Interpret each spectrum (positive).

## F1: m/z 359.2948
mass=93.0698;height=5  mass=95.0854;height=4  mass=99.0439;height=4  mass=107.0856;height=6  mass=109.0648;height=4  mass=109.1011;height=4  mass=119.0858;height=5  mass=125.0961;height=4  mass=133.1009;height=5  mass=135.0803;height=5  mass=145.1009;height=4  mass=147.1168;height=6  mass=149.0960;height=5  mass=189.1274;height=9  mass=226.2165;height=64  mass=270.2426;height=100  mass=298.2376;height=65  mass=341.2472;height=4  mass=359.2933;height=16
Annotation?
Fragments with one fitting formula: 147.1168 C11H15+, 119.0858 C9H11+, 107.0856 C8H11+, 93.0698 C7H9+. It comes off at 273 s.

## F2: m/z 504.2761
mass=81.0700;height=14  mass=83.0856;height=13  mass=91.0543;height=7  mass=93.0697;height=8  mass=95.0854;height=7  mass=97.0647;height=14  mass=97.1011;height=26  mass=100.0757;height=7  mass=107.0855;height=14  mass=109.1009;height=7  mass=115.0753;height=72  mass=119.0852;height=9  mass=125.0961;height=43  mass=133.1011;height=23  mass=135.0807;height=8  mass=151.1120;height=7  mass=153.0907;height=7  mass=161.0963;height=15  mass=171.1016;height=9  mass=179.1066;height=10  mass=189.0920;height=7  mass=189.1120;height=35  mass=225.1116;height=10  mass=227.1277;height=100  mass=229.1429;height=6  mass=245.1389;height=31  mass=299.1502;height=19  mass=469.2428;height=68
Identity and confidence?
Fragments with one fitting formula: 171.1016 C9H15O3+, 151.1120 C10H15O+, 135.0807 C9H11O+, 133.1011 C10H13+, 125.0961 C8H13O+, 119.0852 C9H11+, 115.0753 C6H11O2+, 109.1009 C8H13+, 107.0855 C8H11+, 100.0757 C5H10NO+, 97.1011 C7H13+, 97.0647 C6H9O+, 95.0854 C7H11+, 93.0697 C7H9+, 91.0543 C7H7+, 83.0856 C6H11+, 81.0700 C6H9+. It comes off at 274 s.

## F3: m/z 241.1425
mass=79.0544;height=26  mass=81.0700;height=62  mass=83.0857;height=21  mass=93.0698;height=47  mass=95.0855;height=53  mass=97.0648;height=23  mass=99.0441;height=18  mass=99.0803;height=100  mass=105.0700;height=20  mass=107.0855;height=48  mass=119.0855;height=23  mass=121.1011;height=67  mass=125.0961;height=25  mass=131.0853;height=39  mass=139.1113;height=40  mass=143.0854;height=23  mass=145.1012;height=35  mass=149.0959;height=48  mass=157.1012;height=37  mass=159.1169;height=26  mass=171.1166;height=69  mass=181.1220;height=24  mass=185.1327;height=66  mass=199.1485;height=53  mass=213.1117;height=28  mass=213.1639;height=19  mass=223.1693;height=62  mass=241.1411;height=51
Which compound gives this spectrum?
Best ion formula, uncertain: C13H21O4+. A better scan would help confirm this. (p = 0.75). It comes off at 274 s.
Annotated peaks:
241.1411 = precursor
213.1117 = C11H17O4+ (loss of C2H4)
181.1220 = C11H17O2+ (loss of C2H4O2)
159.1169 = C12H15+ (loss of CH6O4)
157.1012 = C12H13+ (loss of CH8O4)
149.0959 = C10H13O+ (loss of C3H8O3)
145.1012 = C11H13+ (loss of C2H8O4)
143.0854 = C11H11+ (loss of C2H10O4)
139.1113 = C9H15O+
131.0853 = C10H11+
125.0961 = C8H13O+
121.1011 = C9H13+
119.0855 = C9H11+
107.0855 = C8H11+
105.0700 = C8H9+
99.0803 = C6H11O+
99.0441 = C5H7O2+
97.0648 = C6H9O+
95.0855 = C7H11+
93.0698 = C7H9+
83.0857 = C6H11+
81.0700 = C6H9+
79.0544 = C6H7+

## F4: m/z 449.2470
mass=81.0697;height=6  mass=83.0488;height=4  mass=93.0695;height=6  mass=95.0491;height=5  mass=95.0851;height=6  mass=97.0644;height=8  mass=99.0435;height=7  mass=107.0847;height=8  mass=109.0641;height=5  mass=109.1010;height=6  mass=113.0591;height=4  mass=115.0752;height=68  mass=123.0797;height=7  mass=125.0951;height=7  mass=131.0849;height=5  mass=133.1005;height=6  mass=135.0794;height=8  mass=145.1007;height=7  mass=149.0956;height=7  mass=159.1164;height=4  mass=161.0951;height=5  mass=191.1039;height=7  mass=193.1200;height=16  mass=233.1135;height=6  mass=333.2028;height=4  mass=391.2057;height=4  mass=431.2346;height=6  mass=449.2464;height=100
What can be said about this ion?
Fragments with one fitting formula: 159.1164 C12H15+, 145.1007 C11H13+, 133.1005 C10H13+, 131.0849 C10H11+, 115.0752 C6H11O2+, 109.1010 C8H13+, 95.0851 C7H11+, 95.0491 C6H7O+, 93.0695 C7H9+, 83.0488 C5H7O+, 81.0697 C6H9+. It comes off at 275 s.

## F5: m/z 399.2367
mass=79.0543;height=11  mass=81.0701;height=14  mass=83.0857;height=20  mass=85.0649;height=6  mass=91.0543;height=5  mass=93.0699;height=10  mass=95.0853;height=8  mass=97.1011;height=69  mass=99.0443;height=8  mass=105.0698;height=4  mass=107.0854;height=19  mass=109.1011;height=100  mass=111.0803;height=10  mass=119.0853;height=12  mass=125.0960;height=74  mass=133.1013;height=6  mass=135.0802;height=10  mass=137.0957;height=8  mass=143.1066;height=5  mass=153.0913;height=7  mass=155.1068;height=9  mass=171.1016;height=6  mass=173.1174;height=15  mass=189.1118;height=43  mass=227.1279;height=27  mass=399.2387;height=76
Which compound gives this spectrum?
Likely formula C21H34O7 ([M+H]+, ion C21H35O7+). (p = 0.73). It comes off at 275 s.
Annotated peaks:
399.2387 = precursor
227.1279 = C12H19O4+
189.1118 = C9H17O4+
173.1174 = C9H17O3+
171.1016 = C9H15O3+
155.1068 = C9H15O2+
153.0913 = C9H13O2+
143.1066 = C8H15O2+
137.0957 = C9H13O+
135.0802 = C9H11O+
133.1013 = C10H13+
125.0960 = C8H13O+
119.0853 = C9H11+
111.0803 = C7H11O+
109.1011 = C8H13+
107.0854 = C8H11+
105.0698 = C8H9+
99.0443 = C5H7O2+
97.1011 = C7H13+
95.0853 = C7H11+
93.0699 = C7H9+
91.0543 = C7H7+
85.0649 = C5H9O+
83.0857 = C6H11+
81.0701 = C6H9+
79.0543 = C6H7+

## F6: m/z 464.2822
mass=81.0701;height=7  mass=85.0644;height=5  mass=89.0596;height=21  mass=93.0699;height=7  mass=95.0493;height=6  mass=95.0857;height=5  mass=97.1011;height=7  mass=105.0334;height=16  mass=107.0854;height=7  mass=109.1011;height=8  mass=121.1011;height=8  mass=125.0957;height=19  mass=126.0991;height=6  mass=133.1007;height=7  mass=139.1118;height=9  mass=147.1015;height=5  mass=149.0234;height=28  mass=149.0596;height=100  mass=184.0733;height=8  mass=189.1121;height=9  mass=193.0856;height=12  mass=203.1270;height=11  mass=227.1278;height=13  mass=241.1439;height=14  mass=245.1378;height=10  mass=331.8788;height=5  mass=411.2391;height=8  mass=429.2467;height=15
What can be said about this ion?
Formula candidates: C26H42NO4S+ (score 0.68, explains 92%). Under C26H42NO4S+: main product ions: 429.2467 C26H37O3S+, 241.1439 C13H21O4+, 227.1278 C12H19O4+, 203.1270 C10H19O4+, 193.0856 C11H13O3+, 189.1121 C9H17O4+, 149.0596 C9H9O2+, 149.0234 C8H5O3+, 147.1015 C7H15O3+, 139.1118 C9H15O+, 133.1007 C10H13+, 125.0957 C8H13O+, 121.1011 C9H13+, 109.1011 C8H13+, 107.0854 C8H11+, 105.0334 C7H5O+, 97.1011 C7H13+, 95.0857 C7H11+, 95.0493 C6H7O+, 93.0699 C7H9+, 85.0644 C5H9O+, 81.0701 C6H9+. It comes off at 275 s.

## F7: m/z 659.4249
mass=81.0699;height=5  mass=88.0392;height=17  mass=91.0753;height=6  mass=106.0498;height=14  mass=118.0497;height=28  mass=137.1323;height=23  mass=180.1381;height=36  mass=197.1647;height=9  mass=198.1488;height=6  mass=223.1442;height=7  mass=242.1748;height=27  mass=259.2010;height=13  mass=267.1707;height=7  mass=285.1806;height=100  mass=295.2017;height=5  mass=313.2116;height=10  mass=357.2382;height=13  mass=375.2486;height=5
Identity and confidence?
Fragments with one fitting formula: 137.1323 C10H17+, 118.0497 C4H8NO3+, 106.0498 C3H8NO3+, 91.0753 C4H11O2+, 88.0392 C3H6NO2+. Formula candidates: C37H59N2O8+ (score 0.10, explains 100%). It comes off at 276 s.

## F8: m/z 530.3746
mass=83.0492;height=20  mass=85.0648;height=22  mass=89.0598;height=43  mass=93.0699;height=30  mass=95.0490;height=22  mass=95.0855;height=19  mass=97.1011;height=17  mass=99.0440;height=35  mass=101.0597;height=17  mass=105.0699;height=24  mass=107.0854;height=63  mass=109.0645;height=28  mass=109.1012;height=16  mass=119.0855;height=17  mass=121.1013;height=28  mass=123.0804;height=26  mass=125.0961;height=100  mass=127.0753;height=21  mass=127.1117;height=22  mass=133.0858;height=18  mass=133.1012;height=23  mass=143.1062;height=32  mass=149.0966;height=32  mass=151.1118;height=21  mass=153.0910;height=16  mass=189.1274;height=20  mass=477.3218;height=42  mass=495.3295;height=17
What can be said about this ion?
Fragments with one fitting formula: 151.1118 C10H15O+, 149.0966 C10H13O+, 133.1012 C10H13+, 133.0858 C6H13O3+, 127.1117 C8H15O+, 127.0753 C7H11O2+, 125.0961 C8H13O+, 123.0804 C8H11O+, 121.1013 C9H13+, 119.0855 C9H11+, 109.1012 C8H13+, 109.0645 C7H9O+, 107.0854 C8H11+, 105.0699 C8H9+, 101.0597 C5H9O2+, 99.0440 C5H7O2+, 97.1011 C7H13+, 95.0855 C7H11+, 95.0490 C6H7O+, 93.0699 C7H9+, 89.0598 C4H9O2+, 85.0648 C5H9O+, 83.0492 C5H7O+. It comes off at 277 s.

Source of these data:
Organism listed for the study: Homo sapiens
Acquired on: Q Exactive
Preparation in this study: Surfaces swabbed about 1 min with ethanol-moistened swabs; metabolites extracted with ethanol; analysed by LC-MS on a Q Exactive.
Setting: house
Extract: ethanol
Material: surface swab
Data set: Homechem LCMS data
